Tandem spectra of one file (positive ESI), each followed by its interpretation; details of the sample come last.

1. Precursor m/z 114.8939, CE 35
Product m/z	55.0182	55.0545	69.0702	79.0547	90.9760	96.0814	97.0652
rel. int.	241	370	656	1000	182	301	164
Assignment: No annotation. Observed at 176 s.

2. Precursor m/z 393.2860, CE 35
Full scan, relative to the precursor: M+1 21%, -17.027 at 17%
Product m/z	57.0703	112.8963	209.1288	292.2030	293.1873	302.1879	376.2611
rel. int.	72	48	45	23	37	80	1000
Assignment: Tentatively CC(C)(C)C(=O)Nc1cc(NC(=O)C(C)(C)C)cc(NC(=O)C(C)(C)C)c1 or a related isomer (C21H33N3O3, [M+NH4]+). Likely class: Benzene and substituted derivatives. Confidence 0.51. Observed at 177 s.
Chance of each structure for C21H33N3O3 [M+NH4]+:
  0.36 CC(C)(C)C(=O)Nc1cc(NC(=O)C(C)(C)C)cc(NC(=O)C(C)(C)C)c1
  0.64 something else
Peak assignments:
  57.0703 C4H9+
  209.1288 C11H17N2O2+ (loss of C10H20N2O)
  376.2611 C21H34N3O3+ (loss of NH3)

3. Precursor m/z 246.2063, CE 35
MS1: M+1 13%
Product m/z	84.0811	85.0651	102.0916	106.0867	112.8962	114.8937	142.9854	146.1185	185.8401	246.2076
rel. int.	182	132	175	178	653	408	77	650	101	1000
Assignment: Likely formula C13H27NO3 ([M+H]+, ion C13H28NO3+). Confidence 0.88. Observed at 176 s.
Chance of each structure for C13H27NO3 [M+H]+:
  0.14 CC1(C)CC(O)CC(C)(C)N1CCOCCO (in silico)
  0.06 CC1(C)CC(OCCO)CC(C)(C)N1CCO
  0.04 CC1(C)CC(O)CC(C)(C)N1C(C)(O)CCO
  0.76 something else
Peak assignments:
  84.0811 C5H10N+ (loss of C8H18O3)
  85.0651 C5H9O+ (loss of C8H19NO2)
  102.0916 C5H12NO+ (loss of C8H16O2)
  106.0867 C4H12NO2+ (loss of C9H16O)
  146.1185 C7H16NO2+ (loss of C6H12O)
  246.2076 C13H28NO3+ (precursor)

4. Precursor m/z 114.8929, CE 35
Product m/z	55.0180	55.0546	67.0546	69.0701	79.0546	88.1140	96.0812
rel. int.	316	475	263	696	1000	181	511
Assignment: Unknown. Observed at 172 s.

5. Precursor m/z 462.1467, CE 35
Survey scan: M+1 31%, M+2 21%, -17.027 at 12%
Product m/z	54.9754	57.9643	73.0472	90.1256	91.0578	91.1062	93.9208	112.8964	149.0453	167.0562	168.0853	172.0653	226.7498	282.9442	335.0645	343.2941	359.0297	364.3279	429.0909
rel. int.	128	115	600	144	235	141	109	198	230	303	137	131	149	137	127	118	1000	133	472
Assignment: Likely siloxane background ion. Confidence 0.95. Observed at 174 s.

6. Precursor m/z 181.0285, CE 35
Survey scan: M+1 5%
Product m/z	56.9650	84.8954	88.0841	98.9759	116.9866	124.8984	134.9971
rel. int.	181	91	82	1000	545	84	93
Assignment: Likely inorganic or metal-containing ion. Confidence 0.80. Observed at 172 s.

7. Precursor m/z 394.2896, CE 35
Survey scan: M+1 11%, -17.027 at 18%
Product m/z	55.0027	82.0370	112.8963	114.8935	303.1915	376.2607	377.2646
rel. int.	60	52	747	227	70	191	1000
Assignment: Best ion formula, uncertain: C21H37N4O3+. The selected precursor is its M+1 isotope peak. Observed at 172 s.

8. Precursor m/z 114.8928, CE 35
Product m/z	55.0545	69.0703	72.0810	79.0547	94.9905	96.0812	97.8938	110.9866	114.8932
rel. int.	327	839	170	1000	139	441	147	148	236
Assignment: Not annotated. Observed at 177 s.

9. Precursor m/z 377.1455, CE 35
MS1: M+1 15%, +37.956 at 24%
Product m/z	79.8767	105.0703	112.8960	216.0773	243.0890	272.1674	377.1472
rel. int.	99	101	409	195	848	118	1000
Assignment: Tentatively Riboflavin, Cc1cc2nc3c(=O)[nH]c(=O)nc-3n(CC(O)C(O)C(O)CO)c2cc1C (C17H20N4O6, [M+H]+). Confidence 0.58. Observed at 176 s.
Chance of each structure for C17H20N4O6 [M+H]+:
  0.58 Riboflavin, Cc1cc2nc3c(=O)[nH]c(=O)nc-3n(CC(O)C(O)C(O)CO)c2cc1C
  0.06 Cc1ccc2c(nc3c(=O)[nH]c(=O)nc-3n2CC(O)C(O)C(O)CO)c1C
  0.36 something else
Peak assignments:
  105.0703 C8H9+
  216.0773 C11H10N3O2+ (loss of C6H11NO4)
  243.0890 C12H11N4O2+ (loss of C5H10O4)
  377.1472 C17H21N4O6+ (precursor)

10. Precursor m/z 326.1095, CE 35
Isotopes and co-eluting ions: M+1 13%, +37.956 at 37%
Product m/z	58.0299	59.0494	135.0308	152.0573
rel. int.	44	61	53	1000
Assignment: Best ion formula, uncertain: C12H16N5O6+. Confidence 0.89. Observed at 177 s.
Chance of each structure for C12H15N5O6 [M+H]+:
  0.28 CC(=O)Nc1nc2c(ncn2C2OC(CO)C(O)C2O)c(=O)[nH]1
  0.03 CC(=O)C1(n2cnc3c(=O)[nH]c(N)nc32)OC(CO)C(O)C1O
  0.03 CC(=O)Nc1ncnc2c1[nH]c(=O)n2C1OC(CO)C(O)C1O
  0.66 something else
Peak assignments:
  58.0299 C2H4NO+
  59.0494 C3H7O+
  135.0308 C5H3N4O+ (loss of C7H13NO5)
  152.0573 C5H6N5O+ (loss of C7H10O5)

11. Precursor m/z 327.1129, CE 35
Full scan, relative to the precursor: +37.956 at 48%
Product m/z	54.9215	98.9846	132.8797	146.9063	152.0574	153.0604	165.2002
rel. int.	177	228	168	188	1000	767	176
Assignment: Best ion formula, uncertain: C12H16N5O6+. The selected precursor is its M+1 isotope peak. Observed at 173 s.

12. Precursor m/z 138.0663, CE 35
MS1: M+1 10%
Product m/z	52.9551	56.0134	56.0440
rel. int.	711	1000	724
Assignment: The ion is C6H8N3O+. Observed at 172 s.

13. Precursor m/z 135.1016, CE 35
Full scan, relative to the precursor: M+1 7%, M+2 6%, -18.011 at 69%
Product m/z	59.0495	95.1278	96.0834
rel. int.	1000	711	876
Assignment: Likely formula C6H14O3 ([M+H]+, ion C6H15O3+). Observed at 174 s.

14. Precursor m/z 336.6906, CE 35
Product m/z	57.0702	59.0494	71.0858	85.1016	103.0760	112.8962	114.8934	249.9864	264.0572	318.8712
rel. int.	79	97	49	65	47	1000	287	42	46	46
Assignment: Likely inorganic or metal-containing ion. Confidence 0.80. Observed at 174 s.

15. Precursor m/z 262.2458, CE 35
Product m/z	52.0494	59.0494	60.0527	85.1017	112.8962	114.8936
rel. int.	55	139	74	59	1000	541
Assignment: The ion is C15H33O3+. The selected precursor is its M+1 isotope peak. The spectrum may be mixed. Observed at 174 s.

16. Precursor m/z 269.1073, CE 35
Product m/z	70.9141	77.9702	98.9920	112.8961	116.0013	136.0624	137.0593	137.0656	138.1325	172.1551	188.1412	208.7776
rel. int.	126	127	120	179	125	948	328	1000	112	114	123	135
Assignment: The ion is C10H14N5O4+. The selected precursor is its M+1 isotope peak. Observed at 177 s.

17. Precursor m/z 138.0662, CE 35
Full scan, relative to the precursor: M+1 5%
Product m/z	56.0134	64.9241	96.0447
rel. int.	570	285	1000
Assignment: Likely formula C6H7N3O ([M+H]+, ion C6H8N3O+). Confidence 0.72. Observed at 177 s.
Chance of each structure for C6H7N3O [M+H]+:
  0.08 picolinohydrazide, NNC(=O)c1ccccn1
  0.05 6-aminonicotinamide, NC(=O)c1ccc(N)nc1
  0.87 something else
Peak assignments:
  56.0134 C2H2NO+ (loss of C4H6N2)
  96.0447 C5H6NO+ (loss of CH2N2)

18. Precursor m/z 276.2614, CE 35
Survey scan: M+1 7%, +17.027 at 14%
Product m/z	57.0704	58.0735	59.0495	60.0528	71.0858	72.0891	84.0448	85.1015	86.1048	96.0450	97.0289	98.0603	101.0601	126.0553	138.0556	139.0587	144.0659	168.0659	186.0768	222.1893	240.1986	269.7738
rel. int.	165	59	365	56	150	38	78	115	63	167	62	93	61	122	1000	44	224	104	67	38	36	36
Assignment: The ion is C16H35O3+. The selected precursor is its M+1 isotope peak. Observed at 173 s.

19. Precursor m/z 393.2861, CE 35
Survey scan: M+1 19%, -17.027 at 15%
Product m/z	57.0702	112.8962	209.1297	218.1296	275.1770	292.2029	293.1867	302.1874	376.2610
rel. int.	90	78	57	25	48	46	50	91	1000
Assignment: Tentatively CC(C)(C)C(=O)Nc1cc(NC(=O)C(C)(C)C)cc(NC(=O)C(C)(C)C)c1 or a related isomer (C21H33N3O3, [M+NH4]+). Likely class: Benzene and substituted derivatives. Confidence 0.51. Observed at 172 s.
Chance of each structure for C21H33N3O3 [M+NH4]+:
  0.36 CC(C)(C)C(=O)Nc1cc(NC(=O)C(C)(C)C)cc(NC(=O)C(C)(C)C)c1
  0.64 something else
Peak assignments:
  57.0702 C4H9+
  209.1297 C11H17N2O2+ (loss of C10H20N2O)
  275.1770 C16H23N2O2+ (loss of C5H14N2O)
  292.2029 C16H26N3O2+ (loss of C5H11NO)
  293.1867 C16H25N2O3+ (loss of C5H12N2)
  376.2610 C21H34N3O3+ (loss of NH3)

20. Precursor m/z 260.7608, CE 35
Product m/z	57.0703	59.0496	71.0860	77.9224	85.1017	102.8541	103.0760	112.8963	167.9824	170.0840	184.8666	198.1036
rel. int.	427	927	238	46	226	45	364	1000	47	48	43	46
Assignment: Not annotated. The spectrum may be mixed. Observed at 176 s.

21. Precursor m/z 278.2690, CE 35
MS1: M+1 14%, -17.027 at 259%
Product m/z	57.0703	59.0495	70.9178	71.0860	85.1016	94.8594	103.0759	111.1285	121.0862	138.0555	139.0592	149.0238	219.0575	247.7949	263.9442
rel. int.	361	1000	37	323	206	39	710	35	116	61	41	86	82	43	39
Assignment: Tentatively 1-[2-(2-methoxyethoxy)ethoxy]decane, CCCCCCCCCCOCCOCCOC or a related isomer (C15H32O3, [M+NH4]+). Likely class: Organooxygen compounds. Confidence 0.52. Observed at 175 s.
Chance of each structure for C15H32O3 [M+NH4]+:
  0.52 1-[2-(2-methoxyethoxy)ethoxy]decane, CCCCCCCCCCOCCOCCOC
  0.04 2-(1-decoxypropan-2-yloxy)ethanol, CCCCCCCCCCOCC(C)OCCO
  0.44 something else
Peak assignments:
  57.0703 C4H9+
  59.0495 C3H7O+
  71.0860 C5H11+
  85.1016 C6H13+ (loss of C9H23NO3)
  103.0759 C5H11O2+ (loss of C10H25NO)
  121.0862 C5H13O3+ (loss of C10H23N)

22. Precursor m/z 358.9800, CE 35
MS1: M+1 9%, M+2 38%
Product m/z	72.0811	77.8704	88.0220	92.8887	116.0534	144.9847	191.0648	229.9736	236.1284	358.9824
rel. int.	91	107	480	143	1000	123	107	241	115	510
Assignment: Likely aluminium adduct ion: AlC15H8O7S+. Confidence 0.62. Observed at 172 s.

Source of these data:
Organism or sample type: Vibrio cholerae
MS platform: Thermo Fusion Orbitrap
Strain: N16961 background
Material: bacterial cells
Method: hilic pos
Sample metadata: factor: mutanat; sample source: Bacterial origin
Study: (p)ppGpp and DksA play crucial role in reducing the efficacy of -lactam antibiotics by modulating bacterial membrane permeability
